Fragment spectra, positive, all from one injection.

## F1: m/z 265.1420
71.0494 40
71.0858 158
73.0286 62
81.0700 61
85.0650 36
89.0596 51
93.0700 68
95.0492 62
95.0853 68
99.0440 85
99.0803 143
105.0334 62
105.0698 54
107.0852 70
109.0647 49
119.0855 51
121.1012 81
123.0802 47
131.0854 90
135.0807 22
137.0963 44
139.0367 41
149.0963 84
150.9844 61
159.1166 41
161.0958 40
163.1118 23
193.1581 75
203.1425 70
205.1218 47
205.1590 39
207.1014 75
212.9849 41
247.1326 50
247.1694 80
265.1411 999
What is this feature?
Neutral losses: H2O to 247.1326, C2H4O2 to 205.1218, C6H10O4 to 119.0855. Tentative formulas, best first: C15H21O4+ (90% of fragment height). Assuming C15H21O4+: peaks explained: 247.1326 C15H19O3+, 207.1014 C12H15O3+, 205.1218 C13H17O2+, 203.1425 C14H19O+, 193.1581 C13H21O+, 163.1118 C11H15O+, 161.0958 C11H13O+, 159.1166 C12H15+, 149.0963 C10H13O+, 137.0963 C9H13O+, 135.0807 C9H11O+, 131.0854 C10H11+, 123.0802 C8H11O+, 121.1012 C9H13+, 119.0855 C9H11+, 109.0647 C7H9O+, 107.0852 C8H11+, 105.0698 C8H9+, 105.0334 C7H5O+, 99.0803 C6H11O+, 99.0440 C5H7O2+, 95.0853 C7H11+, 95.0492 C6H7O+, 93.0700 C7H9+, 85.0650 C5H9O+, 81.0700 C6H9+, 73.0286 C3H5O2+, 71.0858 C5H11+, 71.0494 C4H7O+. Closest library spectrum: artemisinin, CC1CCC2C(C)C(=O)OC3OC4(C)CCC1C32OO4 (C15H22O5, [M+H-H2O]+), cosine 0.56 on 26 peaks; too weak to name it. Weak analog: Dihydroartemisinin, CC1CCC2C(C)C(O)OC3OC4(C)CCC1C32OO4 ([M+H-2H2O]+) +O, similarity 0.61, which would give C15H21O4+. RT = 3.9 min

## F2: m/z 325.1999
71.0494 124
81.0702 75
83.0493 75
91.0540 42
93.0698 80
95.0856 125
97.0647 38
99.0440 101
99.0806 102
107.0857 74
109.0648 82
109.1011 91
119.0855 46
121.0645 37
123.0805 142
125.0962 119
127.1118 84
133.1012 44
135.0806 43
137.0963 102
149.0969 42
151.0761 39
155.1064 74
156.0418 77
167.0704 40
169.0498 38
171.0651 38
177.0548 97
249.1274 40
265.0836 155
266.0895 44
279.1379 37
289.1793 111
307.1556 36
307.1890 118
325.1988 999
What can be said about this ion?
Neutral losses: H2O to 307.1890, 2 H2O to 289.1793. By mass alone: 151.0761 C9H11O2+, 149.0969 C10H13O+, 137.0963 C9H13O+, 135.0806 C9H11O+, 133.1012 C10H13+, 127.1118 C8H15O+, 125.0962 C8H13O+, 123.0805 C8H11O+, 119.0855 C9H11+, 109.1011 C8H13+, 109.0648 C7H9O+, 107.0857 C8H11+, 99.0806 C6H11O+, 95.0856 C7H11+, 93.0698 C7H9+, 91.0540 C7H7+, 83.0493 C5H7O+, 81.0702 C6H9+, 71.0494 C4H7O+. RT = 3.9 min

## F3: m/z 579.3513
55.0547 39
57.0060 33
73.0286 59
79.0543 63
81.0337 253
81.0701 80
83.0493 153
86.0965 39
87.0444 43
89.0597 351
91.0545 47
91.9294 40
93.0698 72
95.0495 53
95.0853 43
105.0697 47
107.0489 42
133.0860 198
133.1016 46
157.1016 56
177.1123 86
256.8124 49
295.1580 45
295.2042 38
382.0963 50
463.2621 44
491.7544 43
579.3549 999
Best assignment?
By mass alone: 157.1016 C12H13+, 133.1016 C10H13+, 133.0860 C6H13O3+, 105.0697 C8H9+, 95.0853 C7H11+, 95.0495 C6H7O+, 93.0698 C7H9+, 91.0545 C7H7+, 89.0597 C4H9O2+, 87.0444 C4H7O2+, 86.0965 C5H12N+, 83.0493 C5H7O+, 81.0701 C6H9+, 81.0337 C5H5O+, 79.0543 C6H7+, 73.0286 C3H5O2+, 55.0547 C4H7+. RT = 4.0 min

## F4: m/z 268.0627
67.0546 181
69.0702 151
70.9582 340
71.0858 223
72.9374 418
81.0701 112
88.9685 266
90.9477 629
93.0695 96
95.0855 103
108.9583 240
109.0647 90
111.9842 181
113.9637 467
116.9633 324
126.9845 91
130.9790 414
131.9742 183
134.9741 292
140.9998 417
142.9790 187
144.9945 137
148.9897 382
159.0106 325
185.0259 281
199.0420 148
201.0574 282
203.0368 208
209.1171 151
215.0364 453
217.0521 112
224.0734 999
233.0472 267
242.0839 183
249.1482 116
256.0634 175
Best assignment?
Likely iron adduct ion: FeC11H18NO3+. (p = 0.88). RT = 4.0 min

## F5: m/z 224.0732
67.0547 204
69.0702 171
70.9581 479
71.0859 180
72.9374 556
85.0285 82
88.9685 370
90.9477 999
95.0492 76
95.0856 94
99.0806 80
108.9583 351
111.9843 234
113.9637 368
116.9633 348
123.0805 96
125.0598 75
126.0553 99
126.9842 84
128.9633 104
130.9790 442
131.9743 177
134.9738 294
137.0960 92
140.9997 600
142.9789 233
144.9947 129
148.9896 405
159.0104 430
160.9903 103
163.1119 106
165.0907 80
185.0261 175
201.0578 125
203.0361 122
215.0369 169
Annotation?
Likely iron adduct ion: FeC10H18NO+. (p = 0.87). RT = 4.0 min

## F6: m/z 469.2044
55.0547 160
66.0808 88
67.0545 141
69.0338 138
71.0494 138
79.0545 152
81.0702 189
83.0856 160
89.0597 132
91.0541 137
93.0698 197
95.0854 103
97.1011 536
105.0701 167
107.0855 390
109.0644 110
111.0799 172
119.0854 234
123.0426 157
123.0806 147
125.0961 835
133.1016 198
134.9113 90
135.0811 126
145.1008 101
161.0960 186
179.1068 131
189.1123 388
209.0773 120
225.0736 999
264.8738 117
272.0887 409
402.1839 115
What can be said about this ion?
Neutral losses: C12H20O10 to 145.1008. By mass alone: 145.1008 C11H13+, 135.0811 C9H11O+, 133.1016 C10H13+, 123.0806 C8H11O+, 119.0854 C9H11+, 107.0855 C8H11+, 105.0701 C8H9+, 97.1011 C7H13+, 95.0854 C7H11+, 93.0698 C7H9+, 91.0541 C7H7+, 89.0597 C4H9O2+, 83.0856 C6H11+, 81.0702 C6H9+, 79.0545 C6H7+, 71.0494 C4H7O+, 69.0338 C4H5O+, 67.0545 C5H7+, 55.0547 C4H7+. Tentative formulas, best first: C21H34NaO10+ (96% of fragment height). RT = 4.0 min

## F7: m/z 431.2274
55.0547 171 C4H7+
67.0545 125 C5H7+
79.0546 187 C6H7+
81.0701 373 C6H9+
83.0494 52 C5H7O+
83.0856 194 C6H11+
85.0648 46 C5H9O+
93.0697 66 C7H9+
95.0856 350 C7H11+
97.1013 628 C7H13+
99.0443 42 C5H7O2+
105.0700 200 C8H9+
107.0856 225 C8H11+
111.0808 119 C7H11O+
121.0644 54 C8H9O+
123.0805 999 C8H11O+
125.0601 54 C7H9O2+
125.0961 759 C8H13O+
131.0857 150 C10H11+
133.0646 45 C9H9O+
135.0804 86 C9H11O+
139.0754 203 C8H11O2+
141.0911 145 C8H13O2+
149.0964 59 C10H13O+
151.0753 699 C9H11O2+
153.0909 48 C9H13O2+
167.0704 69 C9H11O3+
168.0741 62
169.0861 61 C9H13O3+
181.0501 58 C9H9O4+
187.0965 59 C9H15O4+
189.1120 497 C9H17O4+
225.1128 52 C12H17O4+
227.1281 229 C12H19O4+
243.1223 57 C12H19O5+
245.1384 250 C12H21O5+
Identity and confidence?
Ion formula probably C21H35O9+. RT = 4.0 min

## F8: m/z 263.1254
69.0702 32
71.0495 85 C4H7O+
79.0544 58 C6H7+
81.0702 113 C6H9+
91.0544 33
93.0700 102 C7H9+
95.0493 32
95.0856 71 C7H11+
105.0699 73 C8H9+
107.0856 141 C8H11+
119.0855 64 C9H11+
121.1014 33
125.0961 80 C8H13O+
127.1118 165 C8H15O+
131.0857 54 C10H11+
135.0807 64 C9H11O+
137.0965 32
139.0367 999 C5H8NaO3+
145.1011 35
147.1168 30
155.1066 121 C9H15O2+
157.1016 55 C12H13+
159.0806 77 C11H11O+
173.0963 59 C12H13O+
175.0760 60 C11H11O2+
177.0910 61 C11H13O2+
187.0752 36
199.0641 57
203.1065 35
245.1168 31
245.1538 92
263.1256 384 C13H20NaO4+ (precursor)
Which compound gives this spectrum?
Ion formula probably C13H20NaO4+. This spectrum alone may not be enough to confirm it. (p = 0.61). RT = 4.0 min

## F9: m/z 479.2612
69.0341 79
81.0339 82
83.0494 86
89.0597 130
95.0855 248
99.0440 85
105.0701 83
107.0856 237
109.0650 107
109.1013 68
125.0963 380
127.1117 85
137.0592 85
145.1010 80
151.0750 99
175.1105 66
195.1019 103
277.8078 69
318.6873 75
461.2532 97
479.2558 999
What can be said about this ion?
Tentative formulas, best first: C26H39O8+ (88% of fragment height); C30H39O3S+ (88% of fragment height); C24H40NaO8+ (88% of fragment height). Assuming C26H39O8+: peaks explained: 461.2532 C26H37O7+, 195.1019 C11H15O3+, 151.0750 C9H11O2+, 145.1010 C11H13+, 137.0592 C8H9O2+, 127.1117 C8H15O+, 125.0963 C8H13O+, 109.1013 C8H13+, 109.0650 C7H9O+, 107.0856 C8H11+, 105.0701 C8H9+, 99.0440 C5H7O2+, 95.0855 C7H11+, 89.0597 C4H9O2+, 83.0494 C5H7O+, 81.0339 C5H5O+, 69.0341 C4H5O+. RT = 4.0 min

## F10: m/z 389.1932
55.0546 29 C4H7+
67.0546 16 C5H7+
69.0339 14 C4H5O+
69.0702 52 C5H9+
83.0856 120 C6H11+
84.0892 68
91.0546 15 C7H7+
93.0698 20 C7H9+
95.0855 28 C7H11+
99.0440 24 C5H7O2+
107.0855 16 C8H11+
109.0648 15 C7H9O+
111.0805 74 C7H11O+
112.0840 19
123.0444 14 C7H7O2+
125.0963 13 C8H13O+
127.0758 19 C7H11O2+
127.1117 18 C8H15O+
131.0493 16 C9H7O+
135.0809 41 C9H11O+
137.0596 41 C8H9O2+
139.0753 15 C8H11O2+
149.0596 18 C9H9O2+
149.0960 17 C10H13O+
151.1105 14
157.0864 17 C8H13O3+
163.0753 14 C10H11O2+
165.0898 15
167.0704 109 C9H11O3+
175.0964 52 C8H15O4+
175.1111 18 C12H15O+
176.0999 21
205.0843 13 C10H14NaO3+
249.1098 28 C12H18NaO4+
371.1845 19 C20H28NaO5+
389.1950 999 C20H30NaO6+ (precursor)
Annotation?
Ion formula probably C20H30NaO6+. (p = 0.80). RT = 4.0 min

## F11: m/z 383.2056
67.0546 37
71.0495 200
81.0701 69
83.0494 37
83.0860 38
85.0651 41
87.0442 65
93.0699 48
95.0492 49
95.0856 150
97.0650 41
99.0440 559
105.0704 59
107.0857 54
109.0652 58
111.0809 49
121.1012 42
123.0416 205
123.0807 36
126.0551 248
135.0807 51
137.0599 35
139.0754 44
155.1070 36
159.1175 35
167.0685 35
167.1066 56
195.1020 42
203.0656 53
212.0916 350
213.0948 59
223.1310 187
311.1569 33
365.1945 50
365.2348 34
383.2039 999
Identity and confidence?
By mass alone: 159.1175 C12H15+, 155.1070 C9H15O2+, 135.0807 C9H11O+, 126.0551 C6H8NO2+, 123.0807 C8H11O+, 121.1012 C9H13+, 111.0809 C7H11O+, 109.0652 C7H9O+, 107.0857 C8H11+, 105.0704 C8H9+, 97.0650 C6H9O+, 95.0856 C7H11+, 95.0492 C6H7O+, 93.0699 C7H9+, 87.0442 C4H7O2+, 85.0651 C5H9O+, 83.0860 C6H11+, 83.0494 C5H7O+, 81.0701 C6H9+, 71.0495 C4H7O+, 67.0546 C5H7+. RT = 4.0 min

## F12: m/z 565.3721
64.0490 32
73.0287 34 C3H5O2+
79.0547 52 C6H7+
80.0547 31
81.0336 131 C5H5O+
81.0700 60 C6H9+
83.0493 61 C5H7O+
89.0596 78
95.0492 73 C6H7O+
95.0853 54 C7H11+
97.0646 42 C6H9O+
105.0704 41 C8H9+
131.0857 35 C10H11+
133.0861 57
162.1286 40
181.0497 47 C9H9O4+
236.1439 38
308.8163 37
337.2145 47
565.3761 999 C32H53O8+ (precursor)
What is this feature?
Ion formula probably C32H53O8+. A better scan would help confirm this. (p = 0.87). RT = 4.0 min.
Chance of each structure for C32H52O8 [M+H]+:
  CCC(OC)C(C)C1OC1CC(C)C=CC=C(C)C1OC(=O)CC(O)CCC(C)(OC)C(OC(C)=O)C=CC1C 11%
  CCC(OC)C(C)C1OC1CC(C)C=CC=C(C)C1OC(=O)CC(OC)CCC(C)(O)C(OC(C)=O)C=CC1C 6%
  CCCC(=O)OC1C=CC(C)C(C(C)=CC=CC(C)CC2OC2C(C)C(O)CC)OC(=O)CC(O)CCC1(C)O 4%
  not listed 79%

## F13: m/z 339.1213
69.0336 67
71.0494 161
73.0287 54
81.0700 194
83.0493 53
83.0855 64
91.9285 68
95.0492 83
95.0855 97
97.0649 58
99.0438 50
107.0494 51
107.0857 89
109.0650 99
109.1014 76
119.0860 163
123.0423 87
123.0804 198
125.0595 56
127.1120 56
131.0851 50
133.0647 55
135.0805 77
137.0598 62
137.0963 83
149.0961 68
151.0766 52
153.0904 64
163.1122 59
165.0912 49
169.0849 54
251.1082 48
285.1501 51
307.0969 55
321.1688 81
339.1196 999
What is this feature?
By mass alone: 163.1122 C11H15O+, 149.0961 C10H13O+, 137.0963 C9H13O+, 135.0805 C9H11O+, 131.0851 C10H11+, 127.1120 C8H15O+, 119.0860 C9H11+, 109.1014 C8H13+, 109.0650 C7H9O+, 107.0857 C8H11+, 107.0494 C7H7O+, 97.0649 C6H9O+, 95.0855 C7H11+, 95.0492 C6H7O+, 83.0855 C6H11+, 83.0493 C5H7O+, 81.0700 C6H9+, 73.0287 C3H5O2+, 71.0494 C4H7O+, 69.0336 C4H5O+. Tentative formulas, best first: C20H19O5+ (86% of fragment height). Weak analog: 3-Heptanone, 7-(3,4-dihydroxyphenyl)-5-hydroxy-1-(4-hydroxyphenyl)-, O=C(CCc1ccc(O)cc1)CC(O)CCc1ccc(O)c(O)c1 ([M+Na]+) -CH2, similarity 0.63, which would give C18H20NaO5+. RT = 4.0 min

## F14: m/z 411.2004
55.0548 80 C4H7+
67.0546 152 C5H7+
69.0703 75 C5H9+
71.0494 70 C4H7O+
79.0545 147 C6H7+
81.0699 285 C6H9+
83.0856 158 C6H11+
91.0542 61 C7H7+
93.0700 333 C7H9+
95.0490 65 C6H7O+
95.0855 285 C7H11+
97.1010 325 C7H13+
99.0440 128 C5H7O2+
105.0700 177 C8H9+
107.0853 310 C8H11+
109.0648 123 C7H9O+
111.0805 327 C7H11O+
121.0647 162 C8H9O+
121.1014 162 C9H13+
123.0805 529 C8H11O+
125.0963 484 C8H13O+
131.0856 73 C10H11+
133.1016 120 C10H13+
139.0754 999 C8H11O2+
145.1019 62 C11H13+
149.0965 231 C10H13O+
153.0918 76 C9H13O2+
165.0916 65 C10H13O2+
167.0705 347 C9H11O3+
187.0959 64 C9H15O4+
189.1122 209 C9H17O4+
227.1282 291 C12H19O4+
241.1077 73 C12H17O5+
291.1204 65
351.1428 172 C18H23O7+
411.1993 470 C21H31O8+ (precursor)
Best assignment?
Ion formula probably C21H31O8+. (p = 0.81). RT = 4.0 min

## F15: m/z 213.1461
55.0546 37 C4H7+
56.9652 13
67.0544 24 C5H7+
69.0700 22 C5H9+
71.0858 10 C5H11+
79.0543 28 C6H7+
81.0700 26 C6H9+
83.0857 147 C6H11+
88.0758 14
93.0699 53 C7H9+
95.0855 48 C7H11+
99.0440 24
99.0804 12 C6H11O+
100.0471 10
105.0702 10
107.0855 25 C8H11+
109.0649 10
111.0805 78 C7H11O+
121.0650 24
125.0962 38 C8H13O+
126.0995 29
129.0908 24 C7H13O2+
135.1170 22 C10H15+
136.1204 24
139.0751 23
143.0855 12
149.9403 9
153.0908 13
157.0861 51
157.1011 28
167.0700 9
171.1171 21
175.0965 70
176.1516 9
195.1171 9
213.1460 999 C10H22NaO3+ (precursor)
Identity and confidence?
Ion formula probably C10H22NaO3+. (p = 0.77). RT = 4.0 min

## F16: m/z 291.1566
83.0493 72 C5H7O+
93.0700 43 C7H9+
95.0492 37 C6H7O+
95.0855 62 C7H11+
99.0440 59 C5H7O2+
99.0804 36 C6H11O+
105.0698 35 C8H9+
107.0854 69 C8H11+
109.0648 57 C7H9O+
119.0854 50 C9H11+
121.1011 41 C9H13+
123.0416 99 C5H8NaO2+
123.0804 62 C8H11O+
125.0963 39 C8H13O+
131.0856 41 C10H11+
132.0546 78
133.1016 58 C10H13+
135.0804 64 C9H11O+
137.0961 38 C9H13O+
145.1013 55 C11H13+
147.0803 31 C10H11O+
147.1169 42 C11H15+
149.0962 132 C10H13O+
161.0964 32 C11H13O+
163.1115 127 C11H15O+
171.1169 35 C13H15+
175.0730 90 C9H12NaO2+
187.1121 35 C13H15O+
189.1278 36 C13H17O+
205.1220 88 C13H17O2+
233.1145 126 C12H18NaO3+
251.1615 32
255.1735 33
273.1465 62 C15H22NaO3+
273.1845 117
291.1567 999 C15H24NaO4+ (precursor)
Annotation?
Ion formula probably C15H24NaO4+. (p = 0.54). RT = 4.0 min

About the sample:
Acquired on: Q Exactive
Run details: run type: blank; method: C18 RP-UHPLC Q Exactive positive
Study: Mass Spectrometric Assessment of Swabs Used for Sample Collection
Tags: Swab, metabolomics, GNPS, feces
